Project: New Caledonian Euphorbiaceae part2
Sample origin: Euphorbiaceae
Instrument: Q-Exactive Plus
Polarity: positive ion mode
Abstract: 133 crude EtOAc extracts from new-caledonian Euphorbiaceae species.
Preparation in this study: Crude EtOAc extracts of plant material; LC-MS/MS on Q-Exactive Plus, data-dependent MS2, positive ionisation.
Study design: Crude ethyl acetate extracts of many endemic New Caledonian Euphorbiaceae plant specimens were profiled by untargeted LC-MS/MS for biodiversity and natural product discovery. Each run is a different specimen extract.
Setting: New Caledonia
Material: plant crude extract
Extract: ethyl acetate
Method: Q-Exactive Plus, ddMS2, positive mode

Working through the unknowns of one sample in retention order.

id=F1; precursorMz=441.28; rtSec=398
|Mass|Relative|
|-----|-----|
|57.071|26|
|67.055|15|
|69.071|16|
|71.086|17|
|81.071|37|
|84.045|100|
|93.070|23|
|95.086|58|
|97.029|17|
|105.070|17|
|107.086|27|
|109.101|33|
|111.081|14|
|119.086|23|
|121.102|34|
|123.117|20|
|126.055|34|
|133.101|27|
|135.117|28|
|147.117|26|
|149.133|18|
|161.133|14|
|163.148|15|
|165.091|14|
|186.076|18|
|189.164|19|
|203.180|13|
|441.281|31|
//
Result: Low-mass fragments fit 163.148 C12H19+, 161.133 C12H17+, 149.133 C11H17+, 126.055 C6H8NO2+, 123.117 C9H15+, 119.086 C9H11+, 111.081 C7H11O+, 109.101 C8H13+, 107.086 C8H11+, 105.070 C8H9+, 97.029 C5H5O2+, 95.086 C7H11+, 93.070 C7H9+, 84.045 C4H6NO+, 81.071 C6H9+, 71.086 C5H11+, 69.071 C5H9+, 67.055 C5H7+, 57.071 C4H9+. Often a marker: 84.045 (glutamate or glutamine fragment); isomers are possible.

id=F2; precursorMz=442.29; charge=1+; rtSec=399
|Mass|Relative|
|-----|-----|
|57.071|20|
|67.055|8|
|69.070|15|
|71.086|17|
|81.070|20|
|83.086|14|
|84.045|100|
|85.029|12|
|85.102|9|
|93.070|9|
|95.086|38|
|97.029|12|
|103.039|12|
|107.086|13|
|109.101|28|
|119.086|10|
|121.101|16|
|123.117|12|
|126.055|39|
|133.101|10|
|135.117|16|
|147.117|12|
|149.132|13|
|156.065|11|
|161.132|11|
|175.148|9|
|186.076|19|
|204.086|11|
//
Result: Low-mass fragments fit 161.132 C12H17+, 149.132 C11H17+, 126.055 C6H8NO2+, 123.117 C9H15+, 119.086 C9H11+, 109.101 C8H13+, 107.086 C8H11+, 103.039 C4H7O3+, 97.029 C5H5O2+, 95.086 C7H11+, 93.070 C7H9+, 85.102 C6H13+, 85.029 C4H5O2+, 84.045 C4H6NO+, 83.086 C6H11+, 81.070 C6H9+, 71.086 C5H11+, 69.070 C5H9+, 67.055 C5H7+, 57.071 C4H9+. Often a marker: 84.045 (glutamate or glutamine fragment); isomers are possible.

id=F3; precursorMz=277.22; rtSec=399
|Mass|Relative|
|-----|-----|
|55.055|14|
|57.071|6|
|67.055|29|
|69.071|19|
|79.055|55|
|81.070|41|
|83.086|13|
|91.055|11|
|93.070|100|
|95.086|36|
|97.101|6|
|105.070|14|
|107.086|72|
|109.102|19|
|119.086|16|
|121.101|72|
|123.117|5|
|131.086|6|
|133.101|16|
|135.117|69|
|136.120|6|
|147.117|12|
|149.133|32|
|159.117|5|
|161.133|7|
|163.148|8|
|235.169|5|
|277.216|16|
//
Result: Low-mass fragments fit 69.071 C5H9+, 67.055 C5H7+, 57.071 C4H9+, 55.055 C4H7+.

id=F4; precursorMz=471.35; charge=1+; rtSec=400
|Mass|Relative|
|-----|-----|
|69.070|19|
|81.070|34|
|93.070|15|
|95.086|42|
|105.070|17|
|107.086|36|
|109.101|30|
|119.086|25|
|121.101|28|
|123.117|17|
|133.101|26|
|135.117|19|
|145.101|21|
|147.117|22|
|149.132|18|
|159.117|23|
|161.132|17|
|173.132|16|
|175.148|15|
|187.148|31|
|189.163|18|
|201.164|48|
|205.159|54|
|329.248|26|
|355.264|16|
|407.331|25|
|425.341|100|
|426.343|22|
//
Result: Low-mass fragments fit 173.132 C13H17+, 161.132 C12H17+, 159.117 C12H15+, 149.132 C11H17+, 145.101 C11H13+, 123.117 C9H15+, 119.086 C9H11+, 109.101 C8H13+, 107.086 C8H11+, 105.070 C8H9+, 95.086 C7H11+, 93.070 C7H9+, 81.070 C6H9+, 69.070 C5H9+.

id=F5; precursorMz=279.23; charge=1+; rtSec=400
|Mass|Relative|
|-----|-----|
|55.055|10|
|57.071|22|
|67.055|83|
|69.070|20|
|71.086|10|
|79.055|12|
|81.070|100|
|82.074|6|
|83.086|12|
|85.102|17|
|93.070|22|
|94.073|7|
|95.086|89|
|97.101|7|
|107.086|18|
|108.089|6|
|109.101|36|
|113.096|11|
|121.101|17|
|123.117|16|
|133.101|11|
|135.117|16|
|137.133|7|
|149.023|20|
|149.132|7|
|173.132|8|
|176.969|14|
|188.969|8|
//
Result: Low-mass fragments fit 123.117 C9H15+, 113.096 C7H13O+, 107.086 C8H11+, 97.101 C7H13+, 85.102 C6H13+, 83.086 C6H11+, 79.055 C6H7+, 71.086 C5H11+, 69.070 C5H9+, 67.055 C5H7+, 57.071 C4H9+, 55.055 C4H7+.

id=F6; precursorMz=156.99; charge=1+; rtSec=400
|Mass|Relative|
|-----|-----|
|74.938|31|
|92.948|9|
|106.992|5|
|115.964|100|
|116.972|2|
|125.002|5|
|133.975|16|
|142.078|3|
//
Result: Reads as inorganic or metal-containing ion. Estimated probability 0.80.

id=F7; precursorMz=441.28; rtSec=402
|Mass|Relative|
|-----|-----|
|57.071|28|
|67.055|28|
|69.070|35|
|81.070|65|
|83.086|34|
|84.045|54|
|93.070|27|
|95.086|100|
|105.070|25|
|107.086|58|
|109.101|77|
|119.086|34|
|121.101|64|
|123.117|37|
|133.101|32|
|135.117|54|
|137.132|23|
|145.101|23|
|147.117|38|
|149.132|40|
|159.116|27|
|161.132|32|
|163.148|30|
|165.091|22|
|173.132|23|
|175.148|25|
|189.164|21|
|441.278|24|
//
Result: Low-mass fragments fit 173.132 C13H17+, 163.148 C12H19+, 161.132 C12H17+, 149.132 C11H17+, 145.101 C11H13+, 137.132 C10H17+, 123.117 C9H15+, 119.086 C9H11+, 109.101 C8H13+, 107.086 C8H11+, 105.070 C8H9+, 95.086 C7H11+, 93.070 C7H9+, 84.045 C4H6NO+, 83.086 C6H11+, 81.070 C6H9+, 69.070 C5H9+, 67.055 C5H7+, 57.071 C4H9+. Often a marker: 84.045 (glutamate or glutamine fragment); isomers are possible.

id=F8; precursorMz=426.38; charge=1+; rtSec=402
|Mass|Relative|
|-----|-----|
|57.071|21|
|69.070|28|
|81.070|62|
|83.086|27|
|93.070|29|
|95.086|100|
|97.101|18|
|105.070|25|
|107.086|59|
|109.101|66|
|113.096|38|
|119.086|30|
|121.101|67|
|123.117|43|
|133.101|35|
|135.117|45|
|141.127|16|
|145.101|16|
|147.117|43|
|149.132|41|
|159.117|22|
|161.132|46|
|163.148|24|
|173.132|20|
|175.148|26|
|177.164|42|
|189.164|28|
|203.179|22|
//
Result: Low-mass fragments fit 173.132 C13H17+, 163.148 C12H19+, 161.132 C12H17+, 159.117 C12H15+, 149.132 C11H17+, 145.101 C11H13+, 123.117 C9H15+, 119.086 C9H11+, 113.096 C7H13O+, 109.101 C8H13+, 107.086 C8H11+, 105.070 C8H9+, 97.101 C7H13+, 95.086 C7H11+, 93.070 C7H9+, 83.086 C6H11+, 81.070 C6H9+, 69.070 C5H9+, 57.071 C4H9+.

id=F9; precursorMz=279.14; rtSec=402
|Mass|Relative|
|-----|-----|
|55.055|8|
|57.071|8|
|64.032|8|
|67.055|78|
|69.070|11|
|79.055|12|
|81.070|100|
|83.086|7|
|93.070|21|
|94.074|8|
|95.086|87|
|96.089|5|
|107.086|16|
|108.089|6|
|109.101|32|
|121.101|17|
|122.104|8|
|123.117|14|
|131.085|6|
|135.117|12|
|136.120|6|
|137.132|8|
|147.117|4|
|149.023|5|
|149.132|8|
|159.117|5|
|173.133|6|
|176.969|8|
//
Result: Low-mass fragments fit 173.133 C13H17+, 149.132 C11H17+, 137.132 C10H17+, 131.085 C10H11+, 123.117 C9H15+, 109.101 C8H13+, 107.086 C8H11+, 95.086 C7H11+, 93.070 C7H9+, 83.086 C6H11+, 81.070 C6H9+, 79.055 C6H7+, 69.070 C5H9+, 67.055 C5H7+, 57.071 C4H9+, 55.055 C4H7+.

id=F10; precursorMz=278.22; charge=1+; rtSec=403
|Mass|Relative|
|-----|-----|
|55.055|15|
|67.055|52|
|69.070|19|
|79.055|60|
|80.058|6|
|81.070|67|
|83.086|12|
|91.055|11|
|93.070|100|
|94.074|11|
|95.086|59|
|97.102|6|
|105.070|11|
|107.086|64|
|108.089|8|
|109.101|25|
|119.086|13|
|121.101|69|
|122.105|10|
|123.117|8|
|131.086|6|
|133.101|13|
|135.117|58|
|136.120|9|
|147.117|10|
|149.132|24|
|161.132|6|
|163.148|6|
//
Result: Tentative composition C18H29O2+. What was isolated is the M+1 isotope of that ion. Estimated probability 0.81.

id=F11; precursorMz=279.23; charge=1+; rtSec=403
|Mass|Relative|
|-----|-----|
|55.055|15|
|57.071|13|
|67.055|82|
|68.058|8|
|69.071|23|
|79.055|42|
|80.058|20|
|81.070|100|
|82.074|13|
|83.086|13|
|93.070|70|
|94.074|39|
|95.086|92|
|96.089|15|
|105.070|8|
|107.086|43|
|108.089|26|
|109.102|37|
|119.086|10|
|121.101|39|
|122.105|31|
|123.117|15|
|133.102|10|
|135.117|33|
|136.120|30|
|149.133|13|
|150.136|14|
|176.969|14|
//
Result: Low-mass fragments fit 83.086 C6H11+, 79.055 C6H7+, 69.071 C5H9+, 67.055 C5H7+, 57.071 C4H9+, 55.055 C4H7+.

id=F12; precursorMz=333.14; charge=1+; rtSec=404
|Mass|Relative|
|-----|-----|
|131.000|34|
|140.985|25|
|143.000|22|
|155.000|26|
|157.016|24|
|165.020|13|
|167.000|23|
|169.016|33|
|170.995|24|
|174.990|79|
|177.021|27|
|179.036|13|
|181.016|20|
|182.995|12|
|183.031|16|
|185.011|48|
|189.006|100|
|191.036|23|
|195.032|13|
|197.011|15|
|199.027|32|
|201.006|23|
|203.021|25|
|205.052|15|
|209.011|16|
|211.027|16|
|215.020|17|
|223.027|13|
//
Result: No confident match or formula.

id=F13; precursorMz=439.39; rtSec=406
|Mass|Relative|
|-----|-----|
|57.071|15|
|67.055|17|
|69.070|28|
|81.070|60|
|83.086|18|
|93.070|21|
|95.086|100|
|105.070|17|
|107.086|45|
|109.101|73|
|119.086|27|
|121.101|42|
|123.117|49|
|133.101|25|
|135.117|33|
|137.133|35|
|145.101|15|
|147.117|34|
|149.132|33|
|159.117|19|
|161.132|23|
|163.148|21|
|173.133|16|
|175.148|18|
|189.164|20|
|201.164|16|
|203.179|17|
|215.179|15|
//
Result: Low-mass fragments fit 173.133 C13H17+, 163.148 C12H19+, 161.132 C12H17+, 159.117 C12H15+, 149.132 C11H17+, 145.101 C11H13+, 137.133 C10H17+, 123.117 C9H15+, 119.086 C9H11+, 109.101 C8H13+, 107.086 C8H11+, 105.070 C8H9+, 95.086 C7H11+, 93.070 C7H9+, 83.086 C6H11+, 81.070 C6H9+, 69.070 C5H9+, 67.055 C5H7+, 57.071 C4H9+.

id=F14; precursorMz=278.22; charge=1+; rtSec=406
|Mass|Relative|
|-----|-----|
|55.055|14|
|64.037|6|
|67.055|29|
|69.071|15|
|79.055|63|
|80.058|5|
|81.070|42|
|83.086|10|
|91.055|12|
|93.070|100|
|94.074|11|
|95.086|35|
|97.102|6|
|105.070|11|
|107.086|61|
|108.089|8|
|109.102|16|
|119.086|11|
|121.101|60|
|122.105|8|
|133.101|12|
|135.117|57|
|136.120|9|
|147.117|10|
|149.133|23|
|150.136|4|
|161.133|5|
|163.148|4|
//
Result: Tentatively the lipid FA 18:3;O (C18H30O3, [M+H-H2O]+). What was isolated is the M+1 isotope of that ion. Estimated probability 0.53.

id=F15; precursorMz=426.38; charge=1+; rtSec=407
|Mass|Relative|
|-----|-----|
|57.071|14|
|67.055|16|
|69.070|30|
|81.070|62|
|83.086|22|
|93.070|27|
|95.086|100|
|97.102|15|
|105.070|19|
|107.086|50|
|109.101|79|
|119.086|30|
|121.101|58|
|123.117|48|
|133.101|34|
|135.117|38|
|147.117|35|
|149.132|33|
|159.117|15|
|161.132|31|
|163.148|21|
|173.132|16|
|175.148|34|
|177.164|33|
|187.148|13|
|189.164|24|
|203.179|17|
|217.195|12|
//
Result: Low-mass fragments fit 173.132 C13H17+, 163.148 C12H19+, 161.132 C12H17+, 159.117 C12H15+, 149.132 C11H17+, 123.117 C9H15+, 119.086 C9H11+, 109.101 C8H13+, 107.086 C8H11+, 105.070 C8H9+, 97.102 C7H13+, 95.086 C7H11+, 93.070 C7H9+, 83.086 C6H11+, 81.070 C6H9+, 69.070 C5H9+, 67.055 C5H7+, 57.071 C4H9+.

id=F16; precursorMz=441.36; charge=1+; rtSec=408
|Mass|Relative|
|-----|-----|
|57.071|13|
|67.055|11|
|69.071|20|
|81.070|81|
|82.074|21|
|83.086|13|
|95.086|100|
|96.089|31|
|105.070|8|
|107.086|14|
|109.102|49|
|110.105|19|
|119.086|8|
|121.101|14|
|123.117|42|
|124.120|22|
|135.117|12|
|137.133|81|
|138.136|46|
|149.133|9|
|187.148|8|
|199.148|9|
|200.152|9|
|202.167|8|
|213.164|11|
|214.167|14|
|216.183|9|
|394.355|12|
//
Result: Low-mass fragments fit 149.133 C11H17+, 137.133 C10H17+, 123.117 C9H15+, 119.086 C9H11+, 109.102 C8H13+, 107.086 C8H11+, 105.070 C8H9+, 95.086 C7H11+, 83.086 C6H11+, 81.070 C6H9+, 69.071 C5H9+, 67.055 C5H7+, 57.071 C4H9+.

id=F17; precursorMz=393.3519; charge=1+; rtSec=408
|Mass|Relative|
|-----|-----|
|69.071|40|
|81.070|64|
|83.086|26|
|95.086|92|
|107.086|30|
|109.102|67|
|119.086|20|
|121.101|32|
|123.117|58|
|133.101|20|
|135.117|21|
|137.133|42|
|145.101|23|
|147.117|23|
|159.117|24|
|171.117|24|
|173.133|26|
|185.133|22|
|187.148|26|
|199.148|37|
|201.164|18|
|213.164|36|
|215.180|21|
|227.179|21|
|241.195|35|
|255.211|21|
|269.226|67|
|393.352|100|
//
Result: Low-mass fragments fit 173.133 C13H17+, 171.117 C13H15+, 159.117 C12H15+, 145.101 C11H13+, 137.133 C10H17+, 123.117 C9H15+, 119.086 C9H11+, 109.102 C8H13+, 107.086 C8H11+, 95.086 C7H11+, 83.086 C6H11+, 81.070 C6H9+, 69.071 C5H9+.

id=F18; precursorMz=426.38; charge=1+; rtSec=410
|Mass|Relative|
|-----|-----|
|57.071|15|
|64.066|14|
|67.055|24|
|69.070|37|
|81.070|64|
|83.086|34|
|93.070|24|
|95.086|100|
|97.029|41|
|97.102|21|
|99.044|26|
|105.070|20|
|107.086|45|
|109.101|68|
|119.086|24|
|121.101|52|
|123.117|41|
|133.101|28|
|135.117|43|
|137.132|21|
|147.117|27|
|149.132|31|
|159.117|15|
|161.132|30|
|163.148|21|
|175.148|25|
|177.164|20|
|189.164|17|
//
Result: Low-mass fragments fit 163.148 C12H19+, 161.132 C12H17+, 159.117 C12H15+, 149.132 C11H17+, 137.132 C10H17+, 123.117 C9H15+, 119.086 C9H11+, 109.101 C8H13+, 107.086 C8H11+, 105.070 C8H9+, 99.044 C5H7O2+, 97.102 C7H13+, 97.029 C5H5O2+, 95.086 C7H11+, 93.070 C7H9+, 83.086 C6H11+, 81.070 C6H9+, 69.070 C5H9+, 67.055 C5H7+, 57.071 C4H9+.

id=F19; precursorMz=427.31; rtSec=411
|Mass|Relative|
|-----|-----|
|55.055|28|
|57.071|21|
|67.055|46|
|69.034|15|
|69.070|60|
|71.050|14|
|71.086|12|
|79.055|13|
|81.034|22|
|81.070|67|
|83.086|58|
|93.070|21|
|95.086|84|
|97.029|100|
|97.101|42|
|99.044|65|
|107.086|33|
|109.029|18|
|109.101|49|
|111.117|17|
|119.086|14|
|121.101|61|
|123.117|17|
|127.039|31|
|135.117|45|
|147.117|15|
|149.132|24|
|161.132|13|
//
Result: Low-mass fragments fit 149.132 C11H17+, 127.039 C6H7O3+, 123.117 C9H15+, 119.086 C9H11+, 111.117 C8H15+, 109.101 C8H13+, 109.029 C6H5O2+, 107.086 C8H11+, 99.044 C5H7O2+, 97.101 C7H13+, 97.029 C5H5O2+, 95.086 C7H11+, 93.070 C7H9+, 83.086 C6H11+, 81.070 C6H9+, 81.034 C5H5O+, 79.055 C6H7+, 71.086 C5H11+, 71.050 C4H7O+, 69.070 C5H9+, 69.034 C4H5O+, 67.055 C5H7+, 57.071 C4H9+, 55.055 C4H7+.
